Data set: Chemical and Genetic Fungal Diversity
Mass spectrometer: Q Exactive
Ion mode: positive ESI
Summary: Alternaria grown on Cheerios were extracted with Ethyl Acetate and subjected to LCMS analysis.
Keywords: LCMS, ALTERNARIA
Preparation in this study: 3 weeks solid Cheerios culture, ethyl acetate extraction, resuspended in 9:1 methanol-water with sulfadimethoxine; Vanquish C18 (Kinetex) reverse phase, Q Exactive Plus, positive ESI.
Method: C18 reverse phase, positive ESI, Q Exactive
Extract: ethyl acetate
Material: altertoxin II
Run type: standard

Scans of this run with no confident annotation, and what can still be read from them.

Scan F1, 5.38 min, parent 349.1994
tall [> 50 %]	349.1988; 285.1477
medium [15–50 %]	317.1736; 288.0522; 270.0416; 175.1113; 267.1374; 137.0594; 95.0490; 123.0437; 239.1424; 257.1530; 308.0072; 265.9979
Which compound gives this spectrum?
Losses from the precursor: CH4O to 317.1736. Ion C20H29O5+, likely [M+H]+ of C20H28O5; structure open. A better scan would help confirm this. Estimated probability 0.85.

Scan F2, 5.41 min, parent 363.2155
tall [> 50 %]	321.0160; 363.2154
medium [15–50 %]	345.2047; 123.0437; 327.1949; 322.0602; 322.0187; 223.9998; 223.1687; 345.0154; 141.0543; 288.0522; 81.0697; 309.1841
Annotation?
Losses from the precursor: H2O to 345.2047, 2 H2O to 327.1949, 3 H2O to 309.1841. Composition C21H31O5+; not identified further. A better scan would help confirm this.

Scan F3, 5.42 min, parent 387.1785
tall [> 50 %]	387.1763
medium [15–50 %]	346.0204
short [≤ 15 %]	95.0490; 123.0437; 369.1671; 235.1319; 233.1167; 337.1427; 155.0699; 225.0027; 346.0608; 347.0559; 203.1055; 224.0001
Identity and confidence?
Losses from the precursor: H2O to 369.1671. By mass alone: 155.0699 C8H11O3+, 123.0437 C7H7O2+, 95.0490 C6H7O+. Formula: undetermined. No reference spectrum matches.

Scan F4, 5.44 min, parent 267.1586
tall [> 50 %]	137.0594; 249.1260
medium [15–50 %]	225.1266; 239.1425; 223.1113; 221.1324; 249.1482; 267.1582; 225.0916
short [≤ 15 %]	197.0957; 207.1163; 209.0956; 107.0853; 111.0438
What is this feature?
Losses from the precursor: H2O to 249.1482. Main product ions: 249.1482 C15H21O3+, 137.0594 C8H9O2+. Ion C15H23O4+, likely [M+H]+ of C15H22O4; structure open.

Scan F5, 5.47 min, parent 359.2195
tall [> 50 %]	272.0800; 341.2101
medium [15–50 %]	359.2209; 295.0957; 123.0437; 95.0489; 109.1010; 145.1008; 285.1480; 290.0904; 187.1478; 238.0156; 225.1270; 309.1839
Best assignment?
Losses from the precursor: H2O to 341.2101. Composition C22H31O4+; not identified further. Likely class: Prenol lipids. Estimated probability 1.00.

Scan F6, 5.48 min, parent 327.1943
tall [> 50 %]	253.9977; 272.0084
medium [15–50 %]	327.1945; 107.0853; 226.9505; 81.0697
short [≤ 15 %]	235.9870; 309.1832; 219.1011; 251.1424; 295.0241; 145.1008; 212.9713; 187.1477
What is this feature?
Losses from the precursor: H2O to 309.1832. Composition C21H27O3+; not identified further. Some main peaks are unassigned, so the spectrum may be mixed.

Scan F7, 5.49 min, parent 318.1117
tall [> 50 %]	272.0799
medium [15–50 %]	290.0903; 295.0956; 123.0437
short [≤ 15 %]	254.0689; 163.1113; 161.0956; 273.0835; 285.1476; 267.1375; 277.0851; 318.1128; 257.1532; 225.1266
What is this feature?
By mass alone: 163.1113 C11H15O+, 123.0437 C7H7O2+. Formula: undetermined. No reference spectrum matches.

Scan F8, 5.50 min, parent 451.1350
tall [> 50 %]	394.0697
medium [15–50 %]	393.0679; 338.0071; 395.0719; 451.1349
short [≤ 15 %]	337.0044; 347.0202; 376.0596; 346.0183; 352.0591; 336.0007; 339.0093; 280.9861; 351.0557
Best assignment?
Composition C23H24NaO8+; not identified further. Another ion of the same compound would help confirm this.
